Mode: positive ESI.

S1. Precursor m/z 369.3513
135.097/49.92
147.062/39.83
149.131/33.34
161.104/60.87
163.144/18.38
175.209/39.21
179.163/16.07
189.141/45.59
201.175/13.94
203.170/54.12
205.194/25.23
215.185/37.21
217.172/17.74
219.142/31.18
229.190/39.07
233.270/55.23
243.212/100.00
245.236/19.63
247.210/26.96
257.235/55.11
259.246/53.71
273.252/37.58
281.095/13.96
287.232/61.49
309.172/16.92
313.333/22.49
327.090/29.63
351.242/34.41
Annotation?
Ion formula probably C27H45+. Some main peaks are unassigned, so the spectrum may be mixed. Retention 30.0 min.

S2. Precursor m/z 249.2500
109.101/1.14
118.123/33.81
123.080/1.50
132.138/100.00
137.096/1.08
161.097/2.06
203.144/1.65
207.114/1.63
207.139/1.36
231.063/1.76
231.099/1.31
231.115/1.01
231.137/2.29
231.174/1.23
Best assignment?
Not annotated. Retention 30.6 min.

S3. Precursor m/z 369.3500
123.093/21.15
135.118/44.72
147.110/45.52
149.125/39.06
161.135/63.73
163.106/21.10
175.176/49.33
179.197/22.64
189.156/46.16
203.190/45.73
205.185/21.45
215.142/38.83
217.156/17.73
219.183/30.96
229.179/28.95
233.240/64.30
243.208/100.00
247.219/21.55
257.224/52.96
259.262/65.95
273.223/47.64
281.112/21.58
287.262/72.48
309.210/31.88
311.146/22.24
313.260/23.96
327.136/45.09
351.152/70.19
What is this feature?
The ion is C27H45+. A better scan would help confirm this. Retention 31.2 min.

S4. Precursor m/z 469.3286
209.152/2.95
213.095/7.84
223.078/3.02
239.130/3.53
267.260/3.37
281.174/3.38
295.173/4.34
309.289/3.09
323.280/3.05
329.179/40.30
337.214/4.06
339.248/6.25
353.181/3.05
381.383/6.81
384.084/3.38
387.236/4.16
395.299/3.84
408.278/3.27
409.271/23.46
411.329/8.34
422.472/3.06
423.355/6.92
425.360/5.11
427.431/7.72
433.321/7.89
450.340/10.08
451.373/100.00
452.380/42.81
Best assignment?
Ion formula probably C28H46NaO4+. Another ion of the same compound would help confirm this. Retention 30.9 min.

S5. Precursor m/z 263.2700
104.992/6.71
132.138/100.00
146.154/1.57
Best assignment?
Ion formula probably C14H35N2O2+. Retention 31.3 min.
Peak formulas, by exact mass: 132.138 C7H18NO+

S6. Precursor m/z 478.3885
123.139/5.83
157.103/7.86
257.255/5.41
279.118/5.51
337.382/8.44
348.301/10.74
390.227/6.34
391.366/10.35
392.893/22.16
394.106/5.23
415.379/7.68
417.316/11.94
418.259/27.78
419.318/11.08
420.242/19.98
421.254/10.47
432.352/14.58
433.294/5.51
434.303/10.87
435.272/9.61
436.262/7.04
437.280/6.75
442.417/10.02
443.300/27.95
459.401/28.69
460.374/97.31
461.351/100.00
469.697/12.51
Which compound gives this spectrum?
Ion formula probably C29H52NO4+. Retention 31.5 min.

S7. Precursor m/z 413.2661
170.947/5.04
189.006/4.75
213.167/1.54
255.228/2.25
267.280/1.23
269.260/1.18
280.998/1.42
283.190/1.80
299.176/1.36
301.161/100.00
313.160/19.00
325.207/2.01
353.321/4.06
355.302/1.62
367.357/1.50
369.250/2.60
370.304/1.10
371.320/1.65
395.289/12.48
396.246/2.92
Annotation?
Ion formula probably C24H38NaO4+. A better scan would help confirm this. Some main peaks are unassigned, so the spectrum may be mixed. Retention 30.3 min.

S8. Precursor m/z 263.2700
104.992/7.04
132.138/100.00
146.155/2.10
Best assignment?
Ion formula probably C14H35N2O2+. Retention 30.5 min.
Peak formulas, by exact mass: 132.138 C7H18NO+

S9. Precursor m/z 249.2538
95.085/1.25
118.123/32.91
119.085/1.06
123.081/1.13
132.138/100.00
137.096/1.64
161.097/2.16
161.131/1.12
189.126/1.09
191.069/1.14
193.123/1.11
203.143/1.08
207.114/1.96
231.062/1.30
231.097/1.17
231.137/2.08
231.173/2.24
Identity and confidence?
Fragments with one fitting formula: 132.138 C7H18NO+, 118.123 C6H16NO+. Retention 30.9 min.

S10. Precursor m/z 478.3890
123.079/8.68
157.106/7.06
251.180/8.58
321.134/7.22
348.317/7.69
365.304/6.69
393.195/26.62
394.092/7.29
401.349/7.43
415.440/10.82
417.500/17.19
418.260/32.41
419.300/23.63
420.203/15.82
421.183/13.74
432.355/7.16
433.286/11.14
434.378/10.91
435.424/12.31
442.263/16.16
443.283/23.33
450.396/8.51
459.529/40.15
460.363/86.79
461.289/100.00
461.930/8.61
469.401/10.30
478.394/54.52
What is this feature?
Ion formula probably C29H52NO4+. A better scan would help confirm this. Some main peaks are unassigned, so the spectrum may be mixed. Retention 31.1 min.

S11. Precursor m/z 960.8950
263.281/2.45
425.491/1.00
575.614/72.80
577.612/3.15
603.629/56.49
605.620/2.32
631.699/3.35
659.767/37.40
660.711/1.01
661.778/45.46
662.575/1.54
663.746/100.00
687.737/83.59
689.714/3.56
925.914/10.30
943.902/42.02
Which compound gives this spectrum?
The ion is C61H118NO6+. Retention 30.4 min.

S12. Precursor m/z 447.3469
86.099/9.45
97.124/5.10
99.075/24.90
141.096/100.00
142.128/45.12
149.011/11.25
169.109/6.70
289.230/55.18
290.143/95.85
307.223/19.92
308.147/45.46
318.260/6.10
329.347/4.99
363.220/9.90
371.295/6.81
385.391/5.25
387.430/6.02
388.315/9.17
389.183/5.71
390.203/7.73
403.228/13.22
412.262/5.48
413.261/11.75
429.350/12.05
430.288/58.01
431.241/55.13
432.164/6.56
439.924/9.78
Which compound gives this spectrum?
Ion formula probably C28H47O4+. A better scan would help confirm this. Some main peaks are unassigned, so the spectrum may be mixed. Retention 29.9 min.

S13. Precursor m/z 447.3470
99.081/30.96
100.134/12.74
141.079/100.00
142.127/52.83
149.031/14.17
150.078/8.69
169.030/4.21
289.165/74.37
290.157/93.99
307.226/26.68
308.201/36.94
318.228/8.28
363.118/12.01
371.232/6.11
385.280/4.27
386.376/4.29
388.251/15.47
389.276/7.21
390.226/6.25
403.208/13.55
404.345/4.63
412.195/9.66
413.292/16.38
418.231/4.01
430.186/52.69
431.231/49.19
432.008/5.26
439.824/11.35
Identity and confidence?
Ion formula probably C28H47O4+. Some main peaks are unassigned, so the spectrum may be mixed. Retention 31.6 min.

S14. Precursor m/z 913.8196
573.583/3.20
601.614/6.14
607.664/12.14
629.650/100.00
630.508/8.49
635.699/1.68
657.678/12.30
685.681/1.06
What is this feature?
The ion is C57H110NaO6+. A better scan would help confirm this. Retention 30.4 min.

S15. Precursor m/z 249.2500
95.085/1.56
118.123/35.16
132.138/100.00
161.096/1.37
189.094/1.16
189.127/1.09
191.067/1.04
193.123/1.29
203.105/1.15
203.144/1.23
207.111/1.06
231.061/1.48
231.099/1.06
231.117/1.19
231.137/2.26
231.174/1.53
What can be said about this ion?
Unassigned. Retention 30.0 min.

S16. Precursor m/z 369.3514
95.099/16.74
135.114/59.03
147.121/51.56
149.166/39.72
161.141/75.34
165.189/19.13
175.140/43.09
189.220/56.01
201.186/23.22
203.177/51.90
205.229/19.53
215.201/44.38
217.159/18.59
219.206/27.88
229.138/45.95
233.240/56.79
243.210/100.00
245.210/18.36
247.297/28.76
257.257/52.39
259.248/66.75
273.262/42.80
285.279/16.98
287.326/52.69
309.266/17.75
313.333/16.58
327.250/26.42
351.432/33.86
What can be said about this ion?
Ion formula probably C27H45+. Some main peaks are unassigned, so the spectrum may be mixed. Retention 30.5 min.

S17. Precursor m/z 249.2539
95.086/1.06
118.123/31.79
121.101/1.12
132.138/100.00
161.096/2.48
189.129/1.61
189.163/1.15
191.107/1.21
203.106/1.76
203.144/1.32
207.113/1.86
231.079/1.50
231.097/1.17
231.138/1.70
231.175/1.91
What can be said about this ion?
Fragments with one fitting formula: 132.138 C7H18NO+, 118.123 C6H16NO+. Retention 31.4 min.

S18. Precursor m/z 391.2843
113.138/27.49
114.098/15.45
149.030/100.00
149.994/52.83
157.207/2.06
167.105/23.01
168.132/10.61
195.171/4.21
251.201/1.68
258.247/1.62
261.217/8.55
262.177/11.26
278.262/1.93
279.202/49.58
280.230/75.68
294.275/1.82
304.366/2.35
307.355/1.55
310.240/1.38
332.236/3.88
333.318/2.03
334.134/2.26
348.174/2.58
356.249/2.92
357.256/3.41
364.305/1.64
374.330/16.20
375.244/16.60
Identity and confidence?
Ion formula probably C24H39O4+. A better scan would help confirm this. Some main peaks are unassigned, so the spectrum may be mixed. Retention 30.9 min.

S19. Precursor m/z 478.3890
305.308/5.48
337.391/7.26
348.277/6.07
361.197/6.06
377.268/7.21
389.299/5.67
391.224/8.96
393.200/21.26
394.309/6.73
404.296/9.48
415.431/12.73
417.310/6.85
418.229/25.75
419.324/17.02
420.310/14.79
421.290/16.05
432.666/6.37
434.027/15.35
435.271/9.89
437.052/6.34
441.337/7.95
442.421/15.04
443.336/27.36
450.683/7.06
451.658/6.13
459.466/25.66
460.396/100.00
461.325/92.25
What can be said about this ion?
Ion formula probably C29H52NO4+. Some main peaks are unassigned, so the spectrum may be mixed. Retention 30.6 min.

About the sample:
Sample origin: Homo sapiens
MS platform: LTQ Velos ETD
Sample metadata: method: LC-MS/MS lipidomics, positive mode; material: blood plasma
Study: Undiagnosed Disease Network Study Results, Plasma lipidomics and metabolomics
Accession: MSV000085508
